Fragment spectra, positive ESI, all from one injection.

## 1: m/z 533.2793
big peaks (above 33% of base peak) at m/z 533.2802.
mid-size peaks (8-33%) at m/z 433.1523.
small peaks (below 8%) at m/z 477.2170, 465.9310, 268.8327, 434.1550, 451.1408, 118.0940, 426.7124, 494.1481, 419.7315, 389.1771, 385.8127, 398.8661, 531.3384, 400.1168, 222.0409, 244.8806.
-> Likely 2-Anilino-3-methyl-6-(dibutylamino)fluoran, CCCCN(CCCC)c1ccc2c(c1)Oc1cc(C)c(Nc3ccccc3)cc1C21OC(=O)c2ccccc21 or a close isomer (C35H36N2O3, [M+H]+). It comes off at 9.8 min.

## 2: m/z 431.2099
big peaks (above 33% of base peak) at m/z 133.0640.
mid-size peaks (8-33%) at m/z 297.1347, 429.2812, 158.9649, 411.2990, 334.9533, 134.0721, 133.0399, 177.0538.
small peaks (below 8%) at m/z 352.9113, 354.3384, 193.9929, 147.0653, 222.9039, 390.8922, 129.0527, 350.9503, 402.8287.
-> Best ion formula, uncertain: C24H31O7+. A better scan would help confirm this. Estimated probability 0.84. It comes off at 6.9 min.
Peaks: m/z 133.0640 C9H9O+; m/z 147.0653 C6H11O4+; m/z 177.0538 C10H9O3+; m/z 297.1347 C15H21O6+

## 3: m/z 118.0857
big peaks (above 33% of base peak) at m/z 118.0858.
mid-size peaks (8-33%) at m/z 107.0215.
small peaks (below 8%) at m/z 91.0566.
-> Best ion formula, uncertain: C5H12NO2+. A better scan would help confirm this. It comes off at 3.4 min.

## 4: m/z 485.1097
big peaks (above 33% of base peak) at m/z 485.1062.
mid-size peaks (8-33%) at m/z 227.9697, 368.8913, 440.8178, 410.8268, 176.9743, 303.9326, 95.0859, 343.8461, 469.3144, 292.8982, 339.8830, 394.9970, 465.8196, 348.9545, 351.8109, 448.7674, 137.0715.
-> Formula: undetermined. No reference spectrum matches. It comes off at 9.9 min.

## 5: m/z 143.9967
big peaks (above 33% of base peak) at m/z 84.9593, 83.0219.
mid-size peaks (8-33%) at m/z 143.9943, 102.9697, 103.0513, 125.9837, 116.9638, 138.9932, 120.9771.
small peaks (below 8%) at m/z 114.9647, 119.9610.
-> Reads as inorganic or metal-containing ion. Estimated probability 0.80. It comes off at 1.6 min.

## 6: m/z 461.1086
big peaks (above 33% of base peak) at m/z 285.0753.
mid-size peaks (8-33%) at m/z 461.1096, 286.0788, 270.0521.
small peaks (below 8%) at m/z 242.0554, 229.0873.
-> Ion C22H21O11+, likely [M+H]+ of C22H20O11; structure open. A better scan would help confirm this. Estimated probability 0.89. It comes off at 3.9 min.
Peaks: m/z 285.0753 C16H13O5+; m/z 461.1096 C22H21O11+ precursor

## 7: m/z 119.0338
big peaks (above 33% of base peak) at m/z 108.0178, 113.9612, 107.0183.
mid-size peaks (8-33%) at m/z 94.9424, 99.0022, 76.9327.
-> Best ion formula, uncertain: C4H7O4+. It comes off at 13.6 min.

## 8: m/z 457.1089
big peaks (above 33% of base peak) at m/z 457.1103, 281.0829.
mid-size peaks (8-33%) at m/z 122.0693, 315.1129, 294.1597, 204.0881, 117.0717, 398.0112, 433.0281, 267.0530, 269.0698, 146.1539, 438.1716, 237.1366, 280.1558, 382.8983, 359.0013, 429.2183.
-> Best ion formula, uncertain: C21H22NaO10+. A better scan would help confirm this. Some main peaks are unassigned, so the spectrum may be mixed. It comes off at 4.8 min.

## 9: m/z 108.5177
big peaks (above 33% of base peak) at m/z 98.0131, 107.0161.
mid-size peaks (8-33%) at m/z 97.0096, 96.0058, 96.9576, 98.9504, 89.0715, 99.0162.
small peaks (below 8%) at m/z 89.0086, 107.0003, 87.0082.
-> Formula: undetermined. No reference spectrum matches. It comes off at 13.2 min.

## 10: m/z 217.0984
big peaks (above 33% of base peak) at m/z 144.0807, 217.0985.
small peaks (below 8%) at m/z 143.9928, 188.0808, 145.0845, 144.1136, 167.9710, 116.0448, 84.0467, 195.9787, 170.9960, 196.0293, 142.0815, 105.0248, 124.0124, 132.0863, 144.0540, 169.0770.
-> Ion C12H13N2O2+, likely [M+H]+ of C12H12N2O2; structure open. Estimated probability 0.81. It comes off at 3.1 min.
Peaks: m/z 144.0807 C10H10N+ (loss of C2H3NO2); m/z 217.0985 C12H13N2O2+ precursor

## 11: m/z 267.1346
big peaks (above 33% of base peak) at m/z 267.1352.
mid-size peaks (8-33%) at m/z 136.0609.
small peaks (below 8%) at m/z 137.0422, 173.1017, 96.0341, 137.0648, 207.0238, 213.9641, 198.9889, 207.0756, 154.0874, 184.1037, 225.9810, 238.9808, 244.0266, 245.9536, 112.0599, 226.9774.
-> Formula: undetermined. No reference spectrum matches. It comes off at 0.5 min.

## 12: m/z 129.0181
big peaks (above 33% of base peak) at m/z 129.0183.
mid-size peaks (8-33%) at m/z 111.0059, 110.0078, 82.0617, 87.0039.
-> Best ion formula, uncertain: C5H5O4+. Possibly formed in the source. It comes off at 0.4 min.

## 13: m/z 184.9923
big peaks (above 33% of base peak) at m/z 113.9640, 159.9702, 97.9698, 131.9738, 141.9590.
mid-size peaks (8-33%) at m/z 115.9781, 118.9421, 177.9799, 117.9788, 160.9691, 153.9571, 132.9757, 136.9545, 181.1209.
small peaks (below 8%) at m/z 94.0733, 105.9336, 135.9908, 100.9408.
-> Reads as inorganic or metal-containing ion. Estimated probability 0.80. It comes off at 15.0 min.

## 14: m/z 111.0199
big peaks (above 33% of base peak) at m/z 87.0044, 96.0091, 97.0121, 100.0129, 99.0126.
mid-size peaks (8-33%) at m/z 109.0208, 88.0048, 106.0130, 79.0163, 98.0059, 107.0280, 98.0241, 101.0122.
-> Formula: undetermined. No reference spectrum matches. It comes off at 7.9 min.

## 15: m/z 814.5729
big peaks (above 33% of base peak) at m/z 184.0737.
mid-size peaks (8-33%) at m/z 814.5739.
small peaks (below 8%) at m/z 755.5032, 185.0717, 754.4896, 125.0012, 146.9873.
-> Best ion formula, uncertain: C48H81NO7P+. Another ion of the same compound would help confirm this. Estimated probability 0.53. It comes off at 11.7 min.
Peaks: m/z 184.0737 C5H15NO4P+; m/z 755.5032 C45H72O7P+ (loss of C3H9N); m/z 814.5739 C48H81NO7P+ precursor

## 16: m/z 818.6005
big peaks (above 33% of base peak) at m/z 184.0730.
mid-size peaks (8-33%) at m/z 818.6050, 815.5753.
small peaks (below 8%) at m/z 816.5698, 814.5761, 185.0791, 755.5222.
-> Ion C48H85NO7P+, likely [M+H]+ of C48H84NO7P; structure open. Class: Glycerophospholipids. Estimated probability 0.73. It comes off at 11.5 min.
Peaks: m/z 184.0730 C5H15NO4P+; m/z 818.6050 C48H85NO7P+ precursor

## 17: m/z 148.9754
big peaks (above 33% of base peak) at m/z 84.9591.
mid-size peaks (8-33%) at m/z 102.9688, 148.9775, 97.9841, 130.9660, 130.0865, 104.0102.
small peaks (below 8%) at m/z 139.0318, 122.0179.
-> Reads as inorganic or metal-containing ion. Estimated probability 0.80. It comes off at 2.2 min.

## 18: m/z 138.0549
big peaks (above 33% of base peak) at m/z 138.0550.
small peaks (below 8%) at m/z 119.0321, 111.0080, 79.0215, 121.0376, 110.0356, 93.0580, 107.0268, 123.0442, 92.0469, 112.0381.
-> Best ion formula, uncertain: C7H8NO2+. It comes off at 0.3 min.

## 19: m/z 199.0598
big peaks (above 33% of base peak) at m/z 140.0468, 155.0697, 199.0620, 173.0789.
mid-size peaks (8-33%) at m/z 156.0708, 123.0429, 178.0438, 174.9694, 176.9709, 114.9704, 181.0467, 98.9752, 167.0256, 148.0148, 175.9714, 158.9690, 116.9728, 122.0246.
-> Tentatively Syringic acid, COc1cc(C(=O)O)cc(OC)c1O (C9H10O5, [M+H]+). It comes off at 3.5 min.

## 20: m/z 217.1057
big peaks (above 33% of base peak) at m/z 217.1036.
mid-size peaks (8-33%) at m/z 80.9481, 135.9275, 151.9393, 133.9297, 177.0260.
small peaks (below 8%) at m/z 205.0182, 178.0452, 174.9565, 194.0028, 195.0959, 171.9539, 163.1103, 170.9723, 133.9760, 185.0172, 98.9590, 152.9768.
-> Formula: undetermined. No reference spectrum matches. It comes off at 8.5 min.

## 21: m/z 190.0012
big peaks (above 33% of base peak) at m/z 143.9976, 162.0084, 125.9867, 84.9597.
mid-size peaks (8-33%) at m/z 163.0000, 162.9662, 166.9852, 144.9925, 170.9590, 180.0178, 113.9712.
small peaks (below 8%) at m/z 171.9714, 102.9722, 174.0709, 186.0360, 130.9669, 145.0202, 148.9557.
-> Best ion formula, uncertain: C5H5ClN3O3+. It comes off at 1.6 min.

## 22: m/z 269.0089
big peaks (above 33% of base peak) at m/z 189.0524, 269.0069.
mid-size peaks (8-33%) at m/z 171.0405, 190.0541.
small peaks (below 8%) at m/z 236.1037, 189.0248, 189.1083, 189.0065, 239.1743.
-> Likely 3-(3-Hydroxyphenyl)propionic acid sulfate, O=C(O)CCc1cccc(OS(=O)(=O)O)c1 (C9H10O6S, [M+Na]+). Another ion of the same compound would help confirm this. Estimated probability 0.70. It comes off at 3.2 min.
Peaks: m/z 189.0524 C9H10NaO3+ (loss of SO3); m/z 269.0069 C9H10NaO6S+ precursor

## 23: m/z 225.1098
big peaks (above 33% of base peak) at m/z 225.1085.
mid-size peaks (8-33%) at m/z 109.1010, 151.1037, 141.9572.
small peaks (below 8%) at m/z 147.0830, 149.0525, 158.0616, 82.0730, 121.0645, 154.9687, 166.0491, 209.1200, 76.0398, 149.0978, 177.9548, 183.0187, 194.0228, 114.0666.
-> Composition C10H18NaO4+; not identified further. Another ion of the same compound would help confirm this. It comes off at 3.8 min.

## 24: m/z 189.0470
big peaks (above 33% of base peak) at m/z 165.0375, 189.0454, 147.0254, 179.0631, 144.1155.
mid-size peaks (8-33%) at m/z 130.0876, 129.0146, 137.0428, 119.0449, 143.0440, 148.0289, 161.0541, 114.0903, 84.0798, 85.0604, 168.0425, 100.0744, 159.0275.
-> Formula: undetermined. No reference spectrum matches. It comes off at 0.3 min.

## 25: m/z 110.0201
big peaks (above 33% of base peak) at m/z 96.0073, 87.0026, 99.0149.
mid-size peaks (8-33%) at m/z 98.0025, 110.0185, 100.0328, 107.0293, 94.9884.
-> Likely magnesium adduct ion: MgC2H7O2Na+. A better scan would help confirm this. Estimated probability 0.80. It comes off at 5.5 min.

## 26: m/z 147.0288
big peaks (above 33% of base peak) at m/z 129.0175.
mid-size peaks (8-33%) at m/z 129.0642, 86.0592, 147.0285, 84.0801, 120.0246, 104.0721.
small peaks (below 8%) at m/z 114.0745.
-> Neutral losses: H2O to 129.0175. Formula: undetermined. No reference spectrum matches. It comes off at 0.4 min.

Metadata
Organism: Mus musculus
Acquired on: maXis
Run details: material: urine; treatment: poly I:C, Streptococcus
Study: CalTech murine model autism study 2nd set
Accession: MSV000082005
